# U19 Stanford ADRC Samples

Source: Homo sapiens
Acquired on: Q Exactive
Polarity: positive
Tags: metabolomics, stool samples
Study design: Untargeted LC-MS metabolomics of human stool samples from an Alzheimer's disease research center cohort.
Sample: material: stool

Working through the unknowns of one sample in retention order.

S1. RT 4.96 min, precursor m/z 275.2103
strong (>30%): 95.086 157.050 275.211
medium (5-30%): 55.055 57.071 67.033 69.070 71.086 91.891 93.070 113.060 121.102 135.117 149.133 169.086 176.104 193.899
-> Ion formula probably C15H28N2NaO+. Another ion of the same compound would help confirm this.
Peaks:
275.211 C15H28N2NaO+ (precursor)
176.104 C9H15NNaO+ (C6H13N lost)
149.133 C11H17+
135.117 C10H15+
121.102 C9H13+
95.086 C7H11+
93.070 C7H9+
71.086 C5H11+
69.070 C5H9+
57.071 C4H9+
55.055 C4H7+

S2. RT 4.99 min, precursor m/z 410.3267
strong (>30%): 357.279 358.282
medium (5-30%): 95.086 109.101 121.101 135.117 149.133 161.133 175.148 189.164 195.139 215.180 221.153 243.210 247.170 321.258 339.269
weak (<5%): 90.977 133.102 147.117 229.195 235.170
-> Likely Deoxycholic acid, CC(CCC(=O)O)C1CCC2C3CCC4CC(O)CCC4(C)C3CC(O)C12C or a close isomer (C24H40O4, [M+NH4]+). Likely class: Steroids and steroid derivatives.
Possible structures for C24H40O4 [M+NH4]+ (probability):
Deoxycholic acid, CC(CCC(=O)O)C1CCC2C3CCC4CC(O)CCC4(C)C3CC(O)C12C: 0.40
Hyodeoxycholic acid, CC(CCC(=O)O)C1CCC2C3CC(O)C4CC(O)CCC4(C)C3CCC12C: 0.08
ChenoDeoxyCholic acid, CC(CCC(=O)O)C1CCC2C3C(O)CC4CC(O)CCC4(C)C3CCC12C: 0.08
CC(CCC(=O)O)C1CCC2C3CCC4CC(O)CCC4(C)C3C(O)CC12C: 0.04
11beta,12beta-Dihydroxy-5beta-cholan-24-oic Acid, CC(CCC(=O)O)C1CCC2C3CCC4CCCCC4(C)C3C(O)C(O)C12C: 0.04
other: 0.36
Peaks:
357.279 C24H37O2+ (2 H2O + NH3 lost)
339.269 C24H35O+ (H9NO3 lost)
321.258 C24H33+ (H11NO4 lost)
235.170 C15H23O2+
221.153 C14H21O2+
215.180 C16H23+
195.139 C12H19O2+
189.164 C14H21+
175.148 C13H19+
161.133 C12H17+
149.133 C11H17+
147.117 C11H15+
135.117 C10H15+
133.102 C10H13+
121.101 C9H13+
109.101 C8H13+
95.086 C7H11+

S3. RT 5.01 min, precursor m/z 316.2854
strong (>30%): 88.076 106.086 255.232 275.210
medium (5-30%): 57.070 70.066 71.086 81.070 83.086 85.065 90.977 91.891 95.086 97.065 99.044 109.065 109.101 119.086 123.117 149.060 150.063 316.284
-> [M+H]+ of C18H37NO3; a weak lead is N,N-bis(2-hydroxyethyl)tetradecanamide, CCCCCCCCCCCCCC(=O)N(CCO)CCO or something close to it. Likely class: Fatty Acyls.
Possible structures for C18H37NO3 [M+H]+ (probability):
N,N-bis(2-hydroxyethyl)tetradecanamide, CCCCCCCCCCCCCC(=O)N(CCO)CCO: 0.55
2-(2-hydroxyethylamino)ethyl tetradecanoate, CCCCCCCCCCCCCC(=O)OCCNCCO: 0.09
other: 0.36
Peaks:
316.284 C18H38NO3+ (precursor)
255.232 C16H31O2+ (C2H7NO lost)
123.117 C9H15+
119.086 C9H11+
109.101 C8H13+
109.065 C7H9O+
106.086 C4H12NO2+
99.044 C5H7O2+
97.065 C6H9O+
95.086 C7H11+
88.076 C4H10NO+
85.065 C5H9O+
83.086 C6H11+
81.070 C6H9+
71.086 C5H11+
70.066 C4H8N+
57.070 C4H9+

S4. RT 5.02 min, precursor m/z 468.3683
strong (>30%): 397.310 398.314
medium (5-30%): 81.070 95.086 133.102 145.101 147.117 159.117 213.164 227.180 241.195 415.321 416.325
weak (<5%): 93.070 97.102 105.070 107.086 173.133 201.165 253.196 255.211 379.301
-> [M+NH4]+ of C27H46O5, probably trihydroxycholestanoic acid, CC(CCCC(C)C1CCC2C3C(O)CC4CC(O)CCC4(C)C3CC(O)C12C)C(=O)O. Likely class: Steroids and steroid derivatives.
Possible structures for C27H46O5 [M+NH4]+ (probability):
trihydroxycholestanoic acid, CC(CCCC(C)C1CCC2C3C(O)CC4CC(O)CCC4(C)C3CC(O)C12C)C(=O)O: 0.77
CC(CCCC(C)C1CC(O)C2C3C(O)CC4CC(O)CCC4(C)C3CCC12C)C(=O)O: 0.03
other: 0.20
Peaks:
415.321 C27H43O3+ (2 H2O + NH3 lost)
397.310 C27H41O2+ (H9NO3 lost)
379.301 C27H39O+ (H11NO4 lost)
255.211 C19H27+
253.196 C19H25+
241.195 C18H25+
227.180 C17H23+
213.164 C16H21+
201.165 C15H21+
159.117 C12H15+
147.117 C11H15+
145.101 C11H13+
133.102 C10H13+
107.086 C8H11+
105.070 C8H9+
95.086 C7H11+
81.070 C6H9+

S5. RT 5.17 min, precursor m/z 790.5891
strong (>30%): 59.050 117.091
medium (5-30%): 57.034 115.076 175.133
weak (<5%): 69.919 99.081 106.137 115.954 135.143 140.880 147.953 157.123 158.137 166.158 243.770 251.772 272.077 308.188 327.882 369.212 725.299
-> [M+NH4]+ of C39H80O14, probably CC(O)COC(C)COC(C)COC(C)COC(C)COC(C)COC(C)COC(C)COC(C)COC(C)COC(C)COC(C)COC(C)CO. Likely class: Organooxygen compounds.
Possible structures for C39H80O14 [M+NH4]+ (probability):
CC(O)COC(C)COC(C)COC(C)COC(C)COC(C)COC(C)COC(C)COC(C)COC(C)COC(C)COC(C)COC(C)CO: 0.75
other: 0.25
Peaks:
175.133 C9H19O3+
117.091 C6H13O2+
115.076 C6H11O2+
59.050 C3H7O+
57.034 C3H5O+

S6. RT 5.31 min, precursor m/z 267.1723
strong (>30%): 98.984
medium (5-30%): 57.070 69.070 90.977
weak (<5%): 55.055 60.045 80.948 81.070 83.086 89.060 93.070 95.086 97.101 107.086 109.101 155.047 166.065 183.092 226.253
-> Tentatively Tributyl phosphate, CCCCOP(=O)(OCCCC)OCCCC (C12H27O4P, [M+H]+). Likely class: Organic phosphoric acids and derivatives.
Possible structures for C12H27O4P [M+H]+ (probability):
Tributyl phosphate, CCCCOP(=O)(OCCCC)OCCCC: 0.60
Triisobutyl phosphate, CC(C)COP(=O)(OCC(C)C)OCC(C)C: 0.06
other: 0.34
Peaks:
98.984 H4O4P+
97.101 C7H13+
83.086 C6H11+
69.070 C5H9+
57.070 C4H9+

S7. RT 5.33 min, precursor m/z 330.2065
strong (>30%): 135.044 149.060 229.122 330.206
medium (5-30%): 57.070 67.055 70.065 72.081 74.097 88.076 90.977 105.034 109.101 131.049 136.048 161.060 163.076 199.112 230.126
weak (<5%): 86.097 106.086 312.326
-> [M+H]+ of C20H27NO3; a weak lead is Retrofractamide C, CC(C)CNC(=O)C=CCCCCC=Cc1ccc2c(c1)OCO2 or something close to it. Likely class: Benzodioxoles.
Possible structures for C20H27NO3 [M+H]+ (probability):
Retrofractamide C, CC(C)CNC(=O)C=CCCCCC=Cc1ccc2c(c1)OCO2: 0.28
CCC(C)NC(=O)C=CCCCCC=Cc1ccc2c(c1)OCO2 (in silico): 0.06
other: 0.66
Peaks:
330.206 C20H28NO3+ (precursor)
229.122 C15H17O2+
199.112 C14H15O+
163.076 C10H11O2+
161.060 C10H9O2+
149.060 C9H9O2+
135.044 C8H7O2+
131.049 C9H7O+
109.101 C8H13+
106.086 C4H12NO2+
105.034 C7H5O+
88.076 C4H10NO+
86.097 C5H12N+
74.097 C4H12N+
72.081 C4H10N+
70.065 C4H8N+
67.055 C5H7+
57.070 C4H9+

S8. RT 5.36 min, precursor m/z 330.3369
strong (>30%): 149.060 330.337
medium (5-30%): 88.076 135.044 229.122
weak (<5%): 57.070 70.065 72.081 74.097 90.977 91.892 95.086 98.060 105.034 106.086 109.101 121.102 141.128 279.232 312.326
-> Likely formula C20H40O2 ([M+NH4]+, ion C20H44NO2+).

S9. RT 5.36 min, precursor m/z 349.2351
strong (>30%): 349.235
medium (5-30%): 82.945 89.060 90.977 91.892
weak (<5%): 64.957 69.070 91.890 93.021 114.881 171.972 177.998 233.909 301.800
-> Small ions: 89.060 C4H9O2+, 69.070 C5H9+. Often a marker: 89.060 (polyethylene glycol unit); isomers are possible.

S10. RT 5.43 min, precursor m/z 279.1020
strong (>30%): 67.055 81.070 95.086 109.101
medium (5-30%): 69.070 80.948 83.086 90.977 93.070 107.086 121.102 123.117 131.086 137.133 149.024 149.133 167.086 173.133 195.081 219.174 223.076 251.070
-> Ion formula probably C18H15O3+.
Peaks:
251.070 C16H11O3+ (C2H4 lost)
223.076 C15H11O2+ (C3H4O lost)
195.081 C14H11O+ (C4H4O2 lost)
167.086 C13H11+
149.024 C8H5O3+
131.086 C10H11+
93.070 C7H9+
81.070 C6H9+
67.055 C5H7+

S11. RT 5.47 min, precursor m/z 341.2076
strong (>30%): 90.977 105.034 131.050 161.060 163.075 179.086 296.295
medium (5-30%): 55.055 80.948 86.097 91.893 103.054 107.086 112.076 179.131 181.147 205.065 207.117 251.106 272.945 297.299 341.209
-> Small ions: 112.076 C6H10NO+, 107.086 C8H11+, 103.054 C8H7+, 86.097 C5H12N+, 55.055 C4H7+.

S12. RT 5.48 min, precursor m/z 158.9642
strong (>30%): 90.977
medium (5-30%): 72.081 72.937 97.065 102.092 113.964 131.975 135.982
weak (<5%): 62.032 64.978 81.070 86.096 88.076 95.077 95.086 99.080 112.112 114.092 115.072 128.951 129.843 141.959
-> Likely inorganic or metal-containing ion.

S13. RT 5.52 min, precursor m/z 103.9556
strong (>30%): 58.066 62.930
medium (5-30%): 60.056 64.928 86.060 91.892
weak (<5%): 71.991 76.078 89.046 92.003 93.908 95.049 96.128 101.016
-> Unassigned.

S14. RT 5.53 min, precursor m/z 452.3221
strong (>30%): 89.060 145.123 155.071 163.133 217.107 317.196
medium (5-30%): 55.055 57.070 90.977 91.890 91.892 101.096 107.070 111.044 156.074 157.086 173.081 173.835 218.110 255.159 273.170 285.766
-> Tentatively Bis[2-(2-butoxyethoxy)ethyl] hexandioate, CCCCOCCOCCOC(=O)CCCCC(=O)OCCOCCOCCCC (C22H42O8, [M+NH4]+).
Possible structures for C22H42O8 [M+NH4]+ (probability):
Bis[2-(2-butoxyethoxy)ethyl] hexandioate, CCCCOCCOCCOC(=O)CCCCC(=O)OCCOCCOCCCC: 0.69
bis[2-(2-butoxyethoxy)ethyl] 2-propylpropanedioate, CCCCOCCOCCOC(=O)C(CCC)C(=O)OCCOCCOCCCC: 0.03
other: 0.28
Peaks:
217.107 C10H17O5+
173.081 C8H13O4+
163.133 C8H19O3+
157.086 C8H13O3+
155.071 C8H11O3+
145.123 C8H17O2+
111.044 C6H7O2+
107.070 C4H11O3+
101.096 C6H13O+
89.060 C4H9O2+
57.070 C4H9+
55.055 C4H7+

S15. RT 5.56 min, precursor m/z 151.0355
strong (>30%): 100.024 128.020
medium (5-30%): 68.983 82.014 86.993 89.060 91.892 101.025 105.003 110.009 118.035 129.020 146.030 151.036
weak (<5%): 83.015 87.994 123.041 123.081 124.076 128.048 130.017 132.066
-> Probably not a sample metabolite as such: magnesium adduct ion, MgC5H7N2O2+.

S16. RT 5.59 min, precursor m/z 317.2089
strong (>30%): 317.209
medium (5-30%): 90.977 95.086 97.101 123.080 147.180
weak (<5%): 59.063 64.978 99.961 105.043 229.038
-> The ion is C18H30NaO3+. Another ion of the same compound would help confirm this.

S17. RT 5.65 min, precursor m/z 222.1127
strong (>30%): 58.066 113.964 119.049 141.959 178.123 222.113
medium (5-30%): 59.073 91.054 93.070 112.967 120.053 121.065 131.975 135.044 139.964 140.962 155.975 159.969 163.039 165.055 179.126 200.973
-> Ion formula probably C12H16NO3+.
Peaks:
222.113 C12H16NO3+ (precursor)
178.123 C11H16NO+ (CO2 lost)
165.055 C9H9O3+ (C3H7N lost)
163.039 C9H7O3+ (C3H9N lost)
135.044 C8H7O2+ (C4H9NO lost)
121.065 C8H9O+
119.049 C8H7O+
93.070 C7H9+
91.054 C7H7+
58.066 C3H8N+

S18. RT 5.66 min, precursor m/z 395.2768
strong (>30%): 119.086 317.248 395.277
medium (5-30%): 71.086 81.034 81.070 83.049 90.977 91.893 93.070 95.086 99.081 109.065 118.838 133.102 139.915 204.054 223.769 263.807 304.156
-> Ion formula probably C21H40NaO5+. Another ion of the same compound would help confirm this.
Peaks:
395.277 C21H40NaO5+ (precursor)
317.248 C21H33O2+ (H7NaO3 lost)
133.102 C10H13+
119.086 C9H11+
109.065 C7H9O+
99.081 C6H11O+
95.086 C7H11+
93.070 C7H9+
83.049 C5H7O+
81.070 C6H9+
81.034 C5H5O+
71.086 C5H11+

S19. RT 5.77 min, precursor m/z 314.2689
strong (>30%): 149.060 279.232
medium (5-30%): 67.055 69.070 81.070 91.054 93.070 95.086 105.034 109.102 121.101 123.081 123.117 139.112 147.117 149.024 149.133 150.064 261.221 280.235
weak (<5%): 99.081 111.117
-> The ion is C18H36NO3+.
Peaks:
279.232 C18H31O2+ (H2O + NH3 lost)
261.221 C18H29O+ (2 H2O + NH3 lost)
149.133 C11H17+
147.117 C11H15+
139.112 C9H15O+
123.117 C9H15+
123.081 C8H11O+
121.101 C9H13+
111.117 C8H15+
109.102 C8H13+
105.034 C7H5O+
99.081 C6H11O+
95.086 C7H11+
93.070 C7H9+
91.054 C7H7+
81.070 C6H9+
69.070 C5H9+
67.055 C5H7+

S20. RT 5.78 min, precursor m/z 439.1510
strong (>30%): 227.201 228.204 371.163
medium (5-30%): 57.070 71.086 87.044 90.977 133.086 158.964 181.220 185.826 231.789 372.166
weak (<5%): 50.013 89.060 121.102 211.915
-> Small ions: 133.086 C6H13O3+, 87.044 C4H7O2+, 71.086 C5H11+, 57.070 C4H9+.

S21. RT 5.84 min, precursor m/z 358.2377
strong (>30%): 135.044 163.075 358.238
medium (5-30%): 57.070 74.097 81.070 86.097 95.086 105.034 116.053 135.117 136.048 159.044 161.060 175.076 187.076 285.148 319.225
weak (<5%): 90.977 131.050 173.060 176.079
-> [M+H]+ of C22H31NO3; a weak lead is CC(C)CNC(=O)C=CCCCCCCC=Cc1ccc2c(c1)OCO2 or something close to it. Likely class: Benzodioxoles.
Possible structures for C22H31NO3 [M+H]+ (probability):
CC(C)CNC(=O)C=CCCCCCCC=Cc1ccc2c(c1)OCO2: 0.16
other: 0.84
Peaks:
358.238 C22H32NO3+ (precursor)
285.148 C18H21O3+ (C4H11N lost)
187.076 C12H11O2+
175.076 C11H11O2+
173.060 C11H9O2+
163.075 C10H11O2+
161.060 C10H9O2+
159.044 C10H7O2+
135.117 C10H15+
135.044 C8H7O2+
131.050 C9H7O+
105.034 C7H5O+
95.086 C7H11+
86.097 C5H12N+
81.070 C6H9+
74.097 C4H12N+
57.070 C4H9+

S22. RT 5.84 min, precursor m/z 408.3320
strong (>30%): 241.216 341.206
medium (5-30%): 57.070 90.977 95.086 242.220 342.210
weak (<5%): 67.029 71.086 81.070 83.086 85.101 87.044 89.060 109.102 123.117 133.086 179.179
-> Likely formula C21H42O6 ([M+NH4]+, ion C21H46NO6+). Some main peaks are unassigned, so the spectrum may be mixed.
